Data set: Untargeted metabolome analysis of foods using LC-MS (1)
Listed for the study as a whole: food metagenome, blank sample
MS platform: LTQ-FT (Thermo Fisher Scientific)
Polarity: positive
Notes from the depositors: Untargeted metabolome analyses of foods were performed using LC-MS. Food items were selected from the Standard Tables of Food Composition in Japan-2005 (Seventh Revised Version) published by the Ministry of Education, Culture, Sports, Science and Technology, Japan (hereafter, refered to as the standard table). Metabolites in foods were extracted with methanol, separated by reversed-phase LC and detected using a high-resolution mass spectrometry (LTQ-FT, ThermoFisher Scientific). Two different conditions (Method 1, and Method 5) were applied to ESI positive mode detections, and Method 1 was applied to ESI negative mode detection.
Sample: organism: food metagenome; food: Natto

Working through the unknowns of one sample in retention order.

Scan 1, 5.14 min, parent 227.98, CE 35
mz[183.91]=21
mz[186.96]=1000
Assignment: Reads as inorganic or metal-containing ion. Confidence 0.65.

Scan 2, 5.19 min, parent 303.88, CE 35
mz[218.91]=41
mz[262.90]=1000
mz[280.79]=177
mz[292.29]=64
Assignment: Reads as inorganic or metal-containing ion. Confidence 0.65.

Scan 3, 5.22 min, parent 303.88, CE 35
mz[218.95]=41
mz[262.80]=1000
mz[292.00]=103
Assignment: Reads as inorganic or metal-containing ion. A better scan would help confirm this. Confidence 0.78.

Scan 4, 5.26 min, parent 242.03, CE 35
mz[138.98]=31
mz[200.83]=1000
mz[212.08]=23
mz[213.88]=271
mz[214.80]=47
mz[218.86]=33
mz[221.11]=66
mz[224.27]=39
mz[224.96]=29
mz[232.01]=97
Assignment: Reads as inorganic or metal-containing ion. Confidence 0.65.

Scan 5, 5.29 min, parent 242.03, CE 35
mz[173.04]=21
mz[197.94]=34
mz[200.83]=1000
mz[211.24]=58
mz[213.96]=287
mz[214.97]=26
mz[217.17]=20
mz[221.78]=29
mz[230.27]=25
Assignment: Reads as inorganic or metal-containing ion. Confidence 0.65.

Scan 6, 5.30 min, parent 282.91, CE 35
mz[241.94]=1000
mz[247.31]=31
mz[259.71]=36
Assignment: Reads as inorganic or metal-containing ion. Confidence 0.65.

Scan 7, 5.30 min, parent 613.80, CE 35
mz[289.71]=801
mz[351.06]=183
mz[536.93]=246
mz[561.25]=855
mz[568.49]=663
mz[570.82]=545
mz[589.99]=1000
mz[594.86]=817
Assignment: Reads as inorganic or metal-containing ion. Confidence 0.65. The spectrum may be mixed.

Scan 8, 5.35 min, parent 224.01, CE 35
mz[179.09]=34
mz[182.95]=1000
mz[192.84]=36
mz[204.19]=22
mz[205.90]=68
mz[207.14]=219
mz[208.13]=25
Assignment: Reads as inorganic or metal-containing ion. A better scan would help confirm this. Confidence 0.78.

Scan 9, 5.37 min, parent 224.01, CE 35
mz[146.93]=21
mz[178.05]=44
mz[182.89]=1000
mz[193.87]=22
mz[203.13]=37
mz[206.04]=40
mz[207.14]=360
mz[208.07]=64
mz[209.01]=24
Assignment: Reads as inorganic or metal-containing ion. A better scan would help confirm this. Confidence 0.78. The spectrum may be mixed.

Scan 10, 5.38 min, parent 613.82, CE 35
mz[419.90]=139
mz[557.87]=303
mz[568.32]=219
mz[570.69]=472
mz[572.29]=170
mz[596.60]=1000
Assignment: Reads as inorganic or metal-containing ion. Confidence 0.65. The spectrum may be mixed.

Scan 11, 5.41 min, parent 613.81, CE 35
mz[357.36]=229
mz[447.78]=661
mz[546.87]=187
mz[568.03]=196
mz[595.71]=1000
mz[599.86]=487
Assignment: Reads as inorganic or metal-containing ion. Confidence 0.65. The spectrum may be mixed.

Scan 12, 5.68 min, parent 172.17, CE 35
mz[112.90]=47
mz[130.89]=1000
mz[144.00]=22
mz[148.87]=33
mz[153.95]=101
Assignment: Tentative composition C10H22NO+. The spectrum may be mixed.

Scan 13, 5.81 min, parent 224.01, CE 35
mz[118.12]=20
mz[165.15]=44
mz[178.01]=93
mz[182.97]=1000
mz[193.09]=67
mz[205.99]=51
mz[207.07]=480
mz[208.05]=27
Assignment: Reads as inorganic or metal-containing ion. A better scan would help confirm this. Confidence 0.78. The spectrum may be mixed.

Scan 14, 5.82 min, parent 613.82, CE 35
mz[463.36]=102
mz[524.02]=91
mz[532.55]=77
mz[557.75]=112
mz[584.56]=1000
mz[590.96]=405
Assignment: Reads as inorganic or metal-containing ion. Confidence 0.65. The spectrum may be mixed.

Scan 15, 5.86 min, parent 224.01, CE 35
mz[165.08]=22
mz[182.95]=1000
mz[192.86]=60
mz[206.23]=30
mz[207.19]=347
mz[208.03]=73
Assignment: Reads as inorganic or metal-containing ion. A better scan would help confirm this. Confidence 0.78. The spectrum may be mixed.

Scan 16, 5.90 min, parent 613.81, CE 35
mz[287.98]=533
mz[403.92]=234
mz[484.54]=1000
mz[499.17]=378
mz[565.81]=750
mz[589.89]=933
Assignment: Reads as inorganic or metal-containing ion. Confidence 0.65.

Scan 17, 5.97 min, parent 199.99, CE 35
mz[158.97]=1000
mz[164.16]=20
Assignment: Reads as inorganic or metal-containing ion. Confidence 0.65.

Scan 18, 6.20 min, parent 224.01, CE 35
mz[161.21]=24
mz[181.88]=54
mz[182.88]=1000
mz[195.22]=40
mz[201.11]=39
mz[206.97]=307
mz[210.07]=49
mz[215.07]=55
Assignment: Reads as inorganic or metal-containing ion. Confidence 0.65. The spectrum may be mixed.

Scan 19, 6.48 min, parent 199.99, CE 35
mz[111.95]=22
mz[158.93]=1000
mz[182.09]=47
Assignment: Reads as inorganic or metal-containing ion. Confidence 0.65. The spectrum may be mixed.

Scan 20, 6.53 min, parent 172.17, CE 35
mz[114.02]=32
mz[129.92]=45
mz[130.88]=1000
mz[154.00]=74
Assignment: Tentative composition C10H22NO+. The spectrum may be mixed.

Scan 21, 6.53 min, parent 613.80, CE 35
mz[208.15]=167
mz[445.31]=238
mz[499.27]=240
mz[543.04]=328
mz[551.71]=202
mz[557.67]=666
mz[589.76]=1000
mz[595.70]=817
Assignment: Reads as inorganic or metal-containing ion. Confidence 0.65. The spectrum may be mixed.

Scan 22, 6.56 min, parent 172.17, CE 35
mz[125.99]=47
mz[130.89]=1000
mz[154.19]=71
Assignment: Tentative composition C10H22NO+.

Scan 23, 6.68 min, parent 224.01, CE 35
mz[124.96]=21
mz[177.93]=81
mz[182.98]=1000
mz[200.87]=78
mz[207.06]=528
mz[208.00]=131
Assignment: Reads as inorganic or metal-containing ion. A better scan would help confirm this. Confidence 0.78. The spectrum may be mixed.

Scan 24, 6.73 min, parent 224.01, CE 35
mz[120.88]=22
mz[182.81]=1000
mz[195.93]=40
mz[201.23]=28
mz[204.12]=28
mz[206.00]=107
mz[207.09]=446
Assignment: Reads as inorganic or metal-containing ion. A better scan would help confirm this. Confidence 0.78. The spectrum may be mixed.

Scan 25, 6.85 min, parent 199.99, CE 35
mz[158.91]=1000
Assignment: Reads as inorganic or metal-containing ion. A better scan would help confirm this. Confidence 0.78. The spectrum may be mixed.

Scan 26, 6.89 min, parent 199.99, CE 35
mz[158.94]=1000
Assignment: Reads as inorganic or metal-containing ion. A better scan would help confirm this. Confidence 0.78.

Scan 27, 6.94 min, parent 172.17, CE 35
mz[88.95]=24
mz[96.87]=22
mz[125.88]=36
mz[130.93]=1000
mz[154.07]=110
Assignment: Tentative composition C10H22NO+. The spectrum may be mixed.

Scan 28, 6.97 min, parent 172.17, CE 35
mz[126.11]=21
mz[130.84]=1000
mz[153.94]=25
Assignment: Tentative composition C10H22NO+. A better scan would help confirm this.

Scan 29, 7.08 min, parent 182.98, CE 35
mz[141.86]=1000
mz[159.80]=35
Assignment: Reads as inorganic or metal-containing ion. Confidence 0.65. The spectrum may be mixed.

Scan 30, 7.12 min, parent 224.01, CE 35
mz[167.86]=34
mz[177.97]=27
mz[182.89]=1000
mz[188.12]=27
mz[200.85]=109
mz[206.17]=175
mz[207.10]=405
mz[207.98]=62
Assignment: Reads as inorganic or metal-containing ion. Confidence 0.65. The spectrum may be mixed.

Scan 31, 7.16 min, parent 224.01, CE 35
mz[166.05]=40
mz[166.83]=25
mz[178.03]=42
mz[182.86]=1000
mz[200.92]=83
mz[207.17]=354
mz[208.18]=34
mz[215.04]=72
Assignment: Reads as inorganic or metal-containing ion. A better scan would help confirm this. Confidence 0.78.

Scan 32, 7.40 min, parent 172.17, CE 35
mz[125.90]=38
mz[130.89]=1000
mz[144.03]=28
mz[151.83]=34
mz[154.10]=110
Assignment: Tentative composition C10H22NO+.

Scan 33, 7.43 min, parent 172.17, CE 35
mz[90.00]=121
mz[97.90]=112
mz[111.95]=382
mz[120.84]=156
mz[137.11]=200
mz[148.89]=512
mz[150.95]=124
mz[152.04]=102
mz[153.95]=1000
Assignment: Tentative composition C10H22NO+. The spectrum may be mixed.

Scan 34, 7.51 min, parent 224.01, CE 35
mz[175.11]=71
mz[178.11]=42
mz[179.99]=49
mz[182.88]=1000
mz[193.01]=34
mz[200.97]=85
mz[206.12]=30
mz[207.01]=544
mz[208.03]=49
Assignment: Reads as inorganic or metal-containing ion. A better scan would help confirm this. Confidence 0.78.
